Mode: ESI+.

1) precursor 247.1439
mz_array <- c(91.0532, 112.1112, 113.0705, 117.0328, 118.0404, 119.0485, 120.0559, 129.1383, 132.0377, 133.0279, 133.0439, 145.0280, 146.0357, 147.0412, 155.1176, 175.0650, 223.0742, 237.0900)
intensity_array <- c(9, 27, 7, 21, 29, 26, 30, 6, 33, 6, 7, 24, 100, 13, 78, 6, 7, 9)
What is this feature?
Low-mass fragments fit 113.0705 C5H9N2O+, 112.1112 C7H14N+. RT 3.3 min.

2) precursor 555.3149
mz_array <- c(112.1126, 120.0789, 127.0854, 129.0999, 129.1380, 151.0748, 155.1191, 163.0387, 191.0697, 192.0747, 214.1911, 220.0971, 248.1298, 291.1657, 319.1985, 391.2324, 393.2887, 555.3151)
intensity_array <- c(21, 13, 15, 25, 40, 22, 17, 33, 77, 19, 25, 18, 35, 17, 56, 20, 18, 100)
annotation <- c("C7H14N+", NA, "C6H11N2O+", NA, "C7H17N2+", "C9H11O2+", NA, "C9H7O3+", "C11H11O3+", NA, "C11H24N3O+", "C12H14NO3+", "C17H16N2+•", "C11H23N4O5+", NA, "C20H31N4O4+", "C26H37N2O+", "precursor")
What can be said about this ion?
Ion C30H43N4O6+, likely [M+H]+ of C30H42N4O6; structure open. A better scan would help confirm this. Estimated probability 0.88. RT 3.2 min.

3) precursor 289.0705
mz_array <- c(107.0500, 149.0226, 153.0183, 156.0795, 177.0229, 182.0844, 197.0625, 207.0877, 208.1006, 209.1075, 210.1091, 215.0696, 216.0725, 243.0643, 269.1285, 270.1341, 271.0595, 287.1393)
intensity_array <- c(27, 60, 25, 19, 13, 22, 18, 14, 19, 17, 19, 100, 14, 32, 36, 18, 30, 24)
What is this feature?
Tentatively Dihydrokaempferol, O=C1c2c(O)cc(O)cc2OC(c2ccc(O)cc2)C1O or a related isomer (C15H12O6, [M+H]+). RT 3.0 min.

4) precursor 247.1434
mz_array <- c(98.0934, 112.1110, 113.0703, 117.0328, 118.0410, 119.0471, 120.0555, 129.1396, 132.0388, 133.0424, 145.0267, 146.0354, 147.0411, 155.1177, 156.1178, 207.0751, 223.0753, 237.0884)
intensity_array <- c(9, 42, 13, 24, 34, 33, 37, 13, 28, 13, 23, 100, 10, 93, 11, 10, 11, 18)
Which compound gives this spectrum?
Tentative formulas, best first: C14H19N2O2+ 0.73. If C14H19N2O2+: peaks explained: 155.1177 C8H15N2O+, 145.0267 C9H5O2+, 117.0328 C8H5O+, 113.0703 C5H9N2O+, 112.1110 C7H14N+. RT 3.2 min.

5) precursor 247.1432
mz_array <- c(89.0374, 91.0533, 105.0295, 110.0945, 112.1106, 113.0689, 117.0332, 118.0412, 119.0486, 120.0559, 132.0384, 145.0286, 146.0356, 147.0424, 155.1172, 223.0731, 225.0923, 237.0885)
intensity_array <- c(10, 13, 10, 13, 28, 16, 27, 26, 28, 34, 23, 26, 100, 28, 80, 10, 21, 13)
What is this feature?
Tentative formulas, best first: C14H19N2O2+ 0.75. If C14H19N2O2+: assigned ions: 155.1172 C8H15N2O+, 147.0424 C9H7O2+, 145.0286 C9H5O2+, 119.0486 C8H7O+, 117.0332 C8H5O+, 112.1106 C7H14N+, 91.0533 C7H7+, 89.0374 C7H5+. RT 3.0 min.

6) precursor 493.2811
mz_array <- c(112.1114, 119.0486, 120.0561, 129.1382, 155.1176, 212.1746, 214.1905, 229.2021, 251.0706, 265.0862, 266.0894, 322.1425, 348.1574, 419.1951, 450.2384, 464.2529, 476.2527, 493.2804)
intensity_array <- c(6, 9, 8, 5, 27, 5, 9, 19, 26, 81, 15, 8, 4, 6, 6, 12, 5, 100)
annotation <- c("C7H14N+", "C8H7O+", "C6H6N3+", "C7H17N2+", "C8H15N2O+", "C11H22N3O+", "C11H24N3O+", "C11H25N4O+", "C16H11O3+", "C17H13O3+", NA, "C20H20NO3+", "C22H22NO3+", "C25H27N2O4+ (C3H10N2 lost)", "C26H32N3O4+ (C2H5N lost)", "C27H34N3O4+ (CH3N lost)", "C28H34N3O4+ (NH3 lost)", "precursor")
What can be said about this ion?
Tentatively O=C1C2c3cc(ccc3OC2c2ccc(O)cc2)C2CC(O)=NCCCN1CCCCNCCCN2 or a related isomer (C28H36N4O4, [M+H]+). Estimated probability 0.51. RT 3.2 min.
Ranked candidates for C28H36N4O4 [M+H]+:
- 0.35 O=C1C2c3cc(ccc3OC2c2ccc(O)cc2)C2CC(O)=NCCCN1CCCCNCCCN2
- 0.12 O=C1CC2NCCCNCCCCN(CCCN1)C(=O)C=Cc1ccc(O)c(c1)Oc1ccc2cc1
- 0.11 O=C1CC2NCCCNCCCCN(CCCN1)C(=O)C1c3c(cccc32)OC1c1ccc(O)cc1
- 0.06 O=C1CC2NCCCCNCCCN(CCCN1)C(=O)C1c3cc2ccc3OC1c1ccc(O)cc1
- 0.36 something else

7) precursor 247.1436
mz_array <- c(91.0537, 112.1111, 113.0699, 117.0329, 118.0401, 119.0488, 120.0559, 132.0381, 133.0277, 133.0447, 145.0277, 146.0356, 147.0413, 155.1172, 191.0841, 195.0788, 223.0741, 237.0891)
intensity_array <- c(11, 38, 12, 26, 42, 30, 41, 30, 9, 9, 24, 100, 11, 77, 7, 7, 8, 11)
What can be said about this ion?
Tentative formulas, best first: C14H19N2O2+ 0.62. If C14H19N2O2+: fragments: 155.1172 C8H15N2O+, 145.0277 C9H5O2+, 133.0277 C8H5O2+, 119.0488 C8H7O+, 117.0329 C8H5O+, 113.0699 C5H9N2O+, 112.1111 C7H14N+, 91.0537 C7H7+. RT 3.3 min.

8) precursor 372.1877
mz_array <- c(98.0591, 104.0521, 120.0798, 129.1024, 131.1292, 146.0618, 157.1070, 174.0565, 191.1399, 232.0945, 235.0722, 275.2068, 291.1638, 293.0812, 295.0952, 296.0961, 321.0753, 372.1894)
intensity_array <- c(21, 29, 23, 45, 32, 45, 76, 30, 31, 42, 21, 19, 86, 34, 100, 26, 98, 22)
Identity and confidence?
Ion formula probably C15H26N5O6+. The call may need more than this one scan. RT 2.9 min.

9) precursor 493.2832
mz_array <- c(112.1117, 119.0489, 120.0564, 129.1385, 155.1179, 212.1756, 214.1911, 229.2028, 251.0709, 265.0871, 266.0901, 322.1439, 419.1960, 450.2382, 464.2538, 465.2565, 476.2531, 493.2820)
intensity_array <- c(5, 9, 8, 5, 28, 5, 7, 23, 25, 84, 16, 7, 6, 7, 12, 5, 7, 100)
annotation <- c("C7H14N+", "C8H7O+", NA, "C7H17N2+", "C8H15N2O+", "C11H22N3O+", "C11H24N3O+", NA, "C16H11O3+", NA, NA, "C20H20NO3+", "C25H27N2O4+ (C3H10N2 lost)", "C26H32N3O4+ (C2H5N lost)", "C27H34N3O4+ (CH3N lost)", NA, "C28H34N3O4+ (NH3 lost)", "precursor")
Identity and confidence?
Tentatively O=C1C2c3cc(ccc3OC2c2ccc(O)cc2)C2CC(O)=NCCCN1CCCCNCCCN2 or a related isomer (C28H36N4O4, [M+H]+). Estimated probability 0.51. RT 3.4 min.
Ranked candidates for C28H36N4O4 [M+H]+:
- 0.35 O=C1C2c3cc(ccc3OC2c2ccc(O)cc2)C2CC(O)=NCCCN1CCCCNCCCN2
- 0.12 O=C1CC2NCCCNCCCCN(CCCN1)C(=O)C=Cc1ccc(O)c(c1)Oc1ccc2cc1
- 0.11 O=C1CC2NCCCNCCCCN(CCCN1)C(=O)C1c3c(cccc32)OC1c1ccc(O)cc1
- 0.06 O=C1CC2NCCCCNCCCN(CCCN1)C(=O)C1c3cc2ccc3OC1c1ccc(O)cc1
- 0.36 something else

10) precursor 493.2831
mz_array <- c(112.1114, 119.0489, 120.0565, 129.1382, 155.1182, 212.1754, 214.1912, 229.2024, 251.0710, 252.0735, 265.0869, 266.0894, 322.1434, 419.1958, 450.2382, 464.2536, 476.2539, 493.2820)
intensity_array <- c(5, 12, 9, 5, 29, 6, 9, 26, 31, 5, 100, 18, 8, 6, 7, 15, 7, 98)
annotation <- c("C7H14N+", "C8H7O+", NA, "C7H17N2+", "C8H15N2O+", "C11H22N3O+", "C11H24N3O+", "C11H25N4O+", "C16H11O3+", NA, NA, NA, "C20H20NO3+", "C25H27N2O4+ (C3H10N2 lost)", "C26H32N3O4+ (C2H5N lost)", "C27H34N3O4+ (CH3N lost)", "C28H34N3O4+ (NH3 lost)", "precursor")
Which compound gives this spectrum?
Tentatively O=C1C2c3cc(ccc3OC2c2ccc(O)cc2)C2CC(O)=NCCCN1CCCCNCCCN2 or a related isomer (C28H36N4O4, [M+H]+). Estimated probability 0.51. RT 3.3 min.
Ranked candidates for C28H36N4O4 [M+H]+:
- 0.35 O=C1C2c3cc(ccc3OC2c2ccc(O)cc2)C2CC(O)=NCCCN1CCCCNCCCN2
- 0.12 O=C1CC2NCCCNCCCCN(CCCN1)C(=O)C=Cc1ccc(O)c(c1)Oc1ccc2cc1
- 0.11 O=C1CC2NCCCNCCCCN(CCCN1)C(=O)C1c3c(cccc32)OC1c1ccc(O)cc1
- 0.06 O=C1CC2NCCCCNCCCN(CCCN1)C(=O)C1c3cc2ccc3OC1c1ccc(O)cc1
- 0.36 something else

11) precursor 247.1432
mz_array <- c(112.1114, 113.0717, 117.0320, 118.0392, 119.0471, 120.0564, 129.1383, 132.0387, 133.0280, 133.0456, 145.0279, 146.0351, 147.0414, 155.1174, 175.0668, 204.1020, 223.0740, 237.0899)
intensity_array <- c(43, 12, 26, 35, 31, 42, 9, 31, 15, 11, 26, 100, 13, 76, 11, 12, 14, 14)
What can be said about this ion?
Low-mass fragments fit 129.1383 C7H17N2+, 113.0717 C5H9N2O+, 112.1114 C7H14N+. Tentative formulas, best first: C14H19N2O2+ 0.48. RT 3.2 min.

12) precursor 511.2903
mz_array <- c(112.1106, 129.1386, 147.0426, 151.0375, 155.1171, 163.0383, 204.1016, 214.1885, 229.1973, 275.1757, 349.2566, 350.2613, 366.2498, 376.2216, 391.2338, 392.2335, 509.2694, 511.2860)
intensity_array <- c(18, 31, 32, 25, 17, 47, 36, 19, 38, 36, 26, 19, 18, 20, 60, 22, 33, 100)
annotation <- c("C7H14N+", "C7H17N2+", "C9H7O2+", "C8H7O3+", "C8H15N2O+", "C9H7O3+", "C12H14NO2+", NA, NA, "C16H23N2O2+", "C19H33N4O2+", NA, NA, "C20H30N3O4+", NA, "C24H30N3O2+", NA, "precursor")
Which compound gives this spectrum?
Ion formula probably C28H39N4O5+. Estimated probability 0.53. RT 2.6 min.
Ranked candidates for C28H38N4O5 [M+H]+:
- 0.19 NCCCNCCCCNCCCN(C(=O)C=Cc1ccc(O)cc1)C(=O)C=Cc1ccc(O)c(O)c1
- 0.81 something else

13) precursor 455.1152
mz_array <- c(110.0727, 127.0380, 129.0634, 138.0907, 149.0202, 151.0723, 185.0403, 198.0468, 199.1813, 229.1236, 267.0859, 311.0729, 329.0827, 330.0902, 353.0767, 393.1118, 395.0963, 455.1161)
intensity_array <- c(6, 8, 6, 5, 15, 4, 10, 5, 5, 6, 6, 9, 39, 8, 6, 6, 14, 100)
annotation <- c(NA, "C6H7O3+", NA, NA, "C6H6NaO3+", "C7H12NaO2+", "C6H10NaO5+", NA, NA, NA, "C13H15O6+", NA, "C12H18NaO9+", NA, NA, "C17H22NaO9+ (CH2O3 lost)", NA, "precursor")
Best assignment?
[M+Na]+ of C18H24O12; probably Licoagroside B, Cc1occc(=O)c1OC1OC(COC(=O)CC(C)(O)CC(=O)O)C(O)C(O)C1O or a near isomer. Estimated probability 0.79. RT 2.7 min.
Ranked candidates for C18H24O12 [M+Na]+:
- 0.79 Licoagroside B, Cc1occc(=O)c1OC1OC(COC(=O)CC(C)(O)CC(=O)O)C(O)C(O)C1O
- 0.21 something else

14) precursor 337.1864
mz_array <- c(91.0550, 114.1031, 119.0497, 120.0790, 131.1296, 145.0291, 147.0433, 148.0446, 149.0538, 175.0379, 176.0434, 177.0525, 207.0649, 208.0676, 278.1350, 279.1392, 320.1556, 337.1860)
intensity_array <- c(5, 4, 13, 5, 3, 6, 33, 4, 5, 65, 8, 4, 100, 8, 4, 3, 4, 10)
annotation <- c("C7H7+", "C5H12N3+", "C8H7O+", NA, NA, "C9H5O2+", "C9H7O2+", NA, NA, "C10H7O3+", NA, NA, "C11H11O4+", NA, NA, NA, NA, "precursor")
Annotation?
Tentatively Sinapoylagmatine, COc1cc(C=CC(=O)NCCCCN=C(N)N)cc(OC)c1O (C16H24N4O4, [M+H]+). Estimated probability 0.64. RT 3.1 min.
Ranked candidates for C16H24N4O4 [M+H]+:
- 0.64 Sinapoylagmatine, COc1cc(C=CC(=O)NCCCCN=C(N)N)cc(OC)c1O
- 0.36 something else

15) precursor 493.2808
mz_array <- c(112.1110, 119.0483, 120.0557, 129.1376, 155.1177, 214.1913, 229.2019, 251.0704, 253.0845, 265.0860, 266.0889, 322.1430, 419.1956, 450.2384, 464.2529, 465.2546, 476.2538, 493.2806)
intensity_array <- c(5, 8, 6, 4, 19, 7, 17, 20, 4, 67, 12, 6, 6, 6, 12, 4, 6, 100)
annotation <- c("C7H14N+", "C8H7O+", "C6H6N3+", "C7H17N2+", "C8H15N2O+", "C11H24N3O+", "C11H25N4O+", "C16H11O3+", "C16H13O3+", "C17H13O3+", NA, "C20H20NO3+", "C25H27N2O4+ (C3H10N2 lost)", "C26H32N3O4+ (C2H5N lost)", "C27H34N3O4+ (CH3N lost)", NA, "C28H34N3O4+ (NH3 lost)", "precursor")
Which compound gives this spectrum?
Tentatively O=C1C2c3cc(ccc3OC2c2ccc(O)cc2)C2CC(O)=NCCCN1CCCCNCCCN2 or a related isomer (C28H36N4O4, [M+H]+). Estimated probability 0.51. RT 3.2 min.
Ranked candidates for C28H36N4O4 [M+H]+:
- 0.35 O=C1C2c3cc(ccc3OC2c2ccc(O)cc2)C2CC(O)=NCCCN1CCCCNCCCN2
- 0.12 O=C1CC2NCCCNCCCCN(CCCN1)C(=O)C=Cc1ccc(O)c(c1)Oc1ccc2cc1
- 0.11 O=C1CC2NCCCNCCCCN(CCCN1)C(=O)C1c3c(cccc32)OC1c1ccc(O)cc1
- 0.06 O=C1CC2NCCCCNCCCN(CCCN1)C(=O)C1c3cc2ccc3OC1c1ccc(O)cc1
- 0.36 something else

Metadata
Organism listed for the study: Mus musculus
Instrument: maXis
Preparation in this study: Aqueous and organic extraction fractions; LC-MS on a Bruker maXis QTOF.
Extract: aqueous
Material: chow diet
Project: Mouse dataset
Tags: Mouse
Repository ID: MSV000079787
